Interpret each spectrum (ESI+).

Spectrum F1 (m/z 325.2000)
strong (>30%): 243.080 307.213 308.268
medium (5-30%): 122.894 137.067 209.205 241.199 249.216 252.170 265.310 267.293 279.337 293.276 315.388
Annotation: Tentative composition C18H29O5+. A better scan would help confirm this. Some main peaks are unassigned, so the spectrum may be mixed. Observed at 437 s.

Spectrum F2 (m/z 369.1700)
strong (>30%): 105.034 [C7H5O+]
medium (5-30%): 233.073 249.085 263.067 309.181 351.211
weak (<5%): 119.015 173.105 185.056 197.100 295.182 311.250 337.183
Annotation: Tentative composition C22H25O5+. A better scan would help confirm this. (p = 0.51). Observed at 438 s.
Structure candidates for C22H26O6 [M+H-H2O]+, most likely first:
Cc1ccc(C2OC3COC(c4ccc(C)cc4)OC3C(C(O)CO)O2)cc1 0.16
not listed 0.84

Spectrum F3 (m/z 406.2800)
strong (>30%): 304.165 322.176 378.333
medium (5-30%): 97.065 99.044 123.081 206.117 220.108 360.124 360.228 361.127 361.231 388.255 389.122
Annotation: Unassigned. Observed at 406 s.

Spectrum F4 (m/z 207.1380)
strong (>30%): 207.138 [C13H19O2+ precursor]
medium (5-30%): 149.096 [C10H13O+ (loss of C3H6O)] 151.076 [C9H11O2+ (loss of C4H8)] 161.096 [C11H13O+ (loss of C2H6O)] 189.091
weak (<5%): 123.080 [C8H11O+ (loss of C5H8O)] 135.081 [C9H11O+ (loss of C4H8O)] 149.060 [C9H9O2+ (loss of C4H10)] 151.112 [C10H15O+ (loss of C3H4O)] 163.112 [C11H15O+ (loss of C2H4O)] 165.091 [C10H13O2+ (loss of C3H6)] 179.107 [C11H15O2+ (loss of C2H4)] 189.128 [C13H17O+ (loss of H2O)] 189.164
Annotation: C13H19O2+; most likely C13H18O2 as [M+H]+. No structure assigned. (p = 0.75). Observed at 392 s.

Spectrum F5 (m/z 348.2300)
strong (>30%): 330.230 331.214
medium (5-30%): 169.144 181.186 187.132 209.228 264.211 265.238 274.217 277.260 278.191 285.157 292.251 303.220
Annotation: Tentative composition C19H30N3O3+. A better scan would help confirm this. Observed at 386 s.

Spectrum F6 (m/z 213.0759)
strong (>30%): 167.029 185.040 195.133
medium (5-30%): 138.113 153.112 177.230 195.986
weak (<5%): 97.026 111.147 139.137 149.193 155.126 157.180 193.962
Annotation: Tentative composition C10H13O5+. A better scan would help confirm this. Some main peaks are unassigned, so the spectrum may be mixed. Observed at 422 s.

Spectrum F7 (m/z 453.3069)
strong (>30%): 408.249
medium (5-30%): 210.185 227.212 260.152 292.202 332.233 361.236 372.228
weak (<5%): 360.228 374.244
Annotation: Formula candidates: C23H41N4O5+ (score 0.14, explains 90%). Neutral losses: C2H7N to 408.249. Observed at 389 s.

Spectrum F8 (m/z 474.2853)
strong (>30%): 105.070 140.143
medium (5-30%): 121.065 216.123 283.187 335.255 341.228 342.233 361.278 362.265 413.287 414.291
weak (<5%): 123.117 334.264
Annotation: Small ions: 140.143 C9H18N+, 105.070 C8H9+. Observed at 436 s.

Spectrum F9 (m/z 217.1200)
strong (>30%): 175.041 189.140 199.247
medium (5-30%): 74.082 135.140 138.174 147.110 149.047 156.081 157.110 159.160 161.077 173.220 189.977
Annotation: Small ions: 156.081 C11H10N+. Observed at 409 s.

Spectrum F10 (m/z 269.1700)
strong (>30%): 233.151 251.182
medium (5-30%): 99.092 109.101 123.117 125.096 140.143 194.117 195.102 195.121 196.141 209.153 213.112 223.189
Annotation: Small ions: 140.143 C9H18N+, 123.117 C9H15+, 99.092 C5H11N2+. Observed at 417 s.

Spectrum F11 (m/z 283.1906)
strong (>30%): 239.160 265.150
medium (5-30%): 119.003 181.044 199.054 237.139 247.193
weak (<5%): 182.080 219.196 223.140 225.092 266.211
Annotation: Tentative composition C16H27O4+. A better scan would help confirm this. Some main peaks are unassigned, so the spectrum may be mixed. Observed at 381 s.

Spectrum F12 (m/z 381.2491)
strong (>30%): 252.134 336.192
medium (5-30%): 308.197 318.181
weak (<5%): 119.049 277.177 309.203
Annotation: Formula candidates: C19H33N4O4+ (score 0.50, explains 100%). If right, neutral C19H32N4O4, [M+H]+. Under C19H33N4O4+: main product ions: 336.192 C17H26N3O4+, 318.181 C17H24N3O3+, 308.197 C16H26N3O3+, 252.134 C12H18N3O3+. Neutral losses: C2H7N to 336.192. Observed at 395 s.

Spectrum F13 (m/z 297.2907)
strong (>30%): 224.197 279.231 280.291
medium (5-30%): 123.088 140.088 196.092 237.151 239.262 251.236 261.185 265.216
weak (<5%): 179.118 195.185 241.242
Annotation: The ion is C18H37N2O+. A better scan would help confirm this. Some main peaks are unassigned, so the spectrum may be mixed. Observed at 433 s.

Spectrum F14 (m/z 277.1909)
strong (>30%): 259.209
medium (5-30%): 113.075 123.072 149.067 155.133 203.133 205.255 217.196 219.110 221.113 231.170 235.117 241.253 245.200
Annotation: Tentative composition C16H25N2O2+. A better scan would help confirm this. Some main peaks are unassigned, so the spectrum may be mixed. Observed at 399 s.

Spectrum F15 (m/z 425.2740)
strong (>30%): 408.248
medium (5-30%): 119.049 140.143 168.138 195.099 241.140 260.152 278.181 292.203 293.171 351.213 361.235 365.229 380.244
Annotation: Neutral losses: NH3 to 408.248. Small ions: 140.143 C9H18N+. Observed at 387 s.

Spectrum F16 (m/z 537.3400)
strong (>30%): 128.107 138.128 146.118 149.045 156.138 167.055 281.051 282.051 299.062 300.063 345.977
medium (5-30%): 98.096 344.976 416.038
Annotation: Small ions: 156.138 C9H18NO+, 138.128 C9H16N+, 98.096 C6H12N+. Observed at 404 s.

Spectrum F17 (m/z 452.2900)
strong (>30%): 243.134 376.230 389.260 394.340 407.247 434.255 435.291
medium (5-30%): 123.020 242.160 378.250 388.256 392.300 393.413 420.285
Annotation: Tentative composition C27H38N3O3+. Observed at 421 s.

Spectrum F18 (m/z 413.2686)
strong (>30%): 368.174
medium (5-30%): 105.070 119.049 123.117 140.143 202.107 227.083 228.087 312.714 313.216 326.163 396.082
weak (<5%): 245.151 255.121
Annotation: Small ions: 140.143 C9H18N+, 123.117 C9H15+, 105.070 C8H9+. Observed at 435 s.

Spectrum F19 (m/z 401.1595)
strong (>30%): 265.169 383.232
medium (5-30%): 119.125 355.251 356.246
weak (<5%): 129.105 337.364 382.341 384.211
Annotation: Tentative composition C22H25O7+. A better scan would help confirm this. Some main peaks are unassigned, so the spectrum may be mixed. Observed at 388 s.

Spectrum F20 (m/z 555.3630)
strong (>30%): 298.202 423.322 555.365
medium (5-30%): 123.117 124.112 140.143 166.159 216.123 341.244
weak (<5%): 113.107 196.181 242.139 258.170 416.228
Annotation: Formula candidates: C29H51N2O8+ (score 0.30, explains 98%). Neutral losses: C5H8O4 to 423.322. Small ions: 166.159 C11H20N+, 140.143 C9H18N+, 124.112 C8H14N+, 123.117 C9H15+. Observed at 416 s.

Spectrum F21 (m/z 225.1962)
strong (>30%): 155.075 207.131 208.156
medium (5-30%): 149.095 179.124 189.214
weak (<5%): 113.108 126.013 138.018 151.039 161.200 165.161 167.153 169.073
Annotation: Tentative composition C13H25N2O+. A better scan would help confirm this. Some main peaks are unassigned, so the spectrum may be mixed. Observed at 380 s.

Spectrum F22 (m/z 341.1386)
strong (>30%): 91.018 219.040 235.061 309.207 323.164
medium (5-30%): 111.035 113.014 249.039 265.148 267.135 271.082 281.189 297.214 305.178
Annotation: Tentative composition C20H21O5+. A better scan would help confirm this. Some main peaks are unassigned, so the spectrum may be mixed. Observed at 382 s.

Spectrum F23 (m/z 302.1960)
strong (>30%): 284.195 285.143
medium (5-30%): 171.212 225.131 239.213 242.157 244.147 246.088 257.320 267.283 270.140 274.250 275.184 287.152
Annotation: Neutral losses: HCN to 275.184. Small ions: 171.212 C12H27+. Observed at 426 s.

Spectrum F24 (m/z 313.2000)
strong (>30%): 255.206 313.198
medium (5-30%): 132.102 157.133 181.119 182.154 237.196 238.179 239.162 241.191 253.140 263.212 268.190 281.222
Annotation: Tentative composition C17H29O5+. A better scan would help confirm this. Observed at 428 s.

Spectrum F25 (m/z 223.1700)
strong (>30%): 149.060 149.096 [C10H13O+ (loss of C4H10O)] 165.127 [C11H17O+ (loss of C3H6O)] 223.169 [C14H23O2+ precursor]
medium (5-30%): 99.044 [C5H7O2+] 109.101 [C8H13+] 123.080 [C8H11O+] 147.117 [C11H15+ (loss of C3H8O2)] 153.091 [C9H13O2+ (loss of C5H10)] 163.148 [C12H19+ (loss of C2H4O2)] 177.127 [C12H17O+ (loss of C2H6O)] 179.107 [C11H15O2+ (loss of C3H8)] 205.122 205.158 [C14H21O+ (loss of H2O)]
Annotation: C14H23O2+; most likely C14H22O2 as [M+H]+. No structure assigned. (p = 0.96). Observed at 400 s.

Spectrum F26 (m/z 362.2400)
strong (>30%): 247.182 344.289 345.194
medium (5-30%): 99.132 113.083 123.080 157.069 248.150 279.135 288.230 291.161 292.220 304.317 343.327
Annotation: No annotation. Observed at 432 s.

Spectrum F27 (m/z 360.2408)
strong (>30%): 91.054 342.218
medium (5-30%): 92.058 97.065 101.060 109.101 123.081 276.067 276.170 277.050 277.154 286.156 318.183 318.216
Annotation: Small ions: 123.081 C8H11O+, 109.101 C8H13+, 91.054 C7H7+. Often a marker: 91.054 (benzyl or tropylium); isomers are possible. Observed at 402 s.

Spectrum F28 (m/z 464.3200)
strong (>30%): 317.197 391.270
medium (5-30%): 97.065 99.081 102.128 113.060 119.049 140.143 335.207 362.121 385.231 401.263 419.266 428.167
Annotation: Formula candidates: C23H46NO8+ (score 0.41, explains 82%). Small ions: 140.143 C9H18N+, 102.128 C6H16N+. Observed at 418 s.

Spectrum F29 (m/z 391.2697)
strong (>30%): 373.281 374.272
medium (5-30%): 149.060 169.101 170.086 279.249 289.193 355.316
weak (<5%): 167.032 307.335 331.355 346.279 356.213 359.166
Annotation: The ion is C21H35N4O3+. A better scan would help confirm this. Some main peaks are unassigned, so the spectrum may be mixed. Observed at 399 s.

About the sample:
Organism or sample type: Homo sapiens
Instrument: LTQ Orbitrap Velos
This injection: treatment: mock infection; time: 36 h; material: primary human airway epithelial cells; method: lipidomics LC-MS/MS positive mode, HSS T3 column, LTQ Orbitrap Velos
Data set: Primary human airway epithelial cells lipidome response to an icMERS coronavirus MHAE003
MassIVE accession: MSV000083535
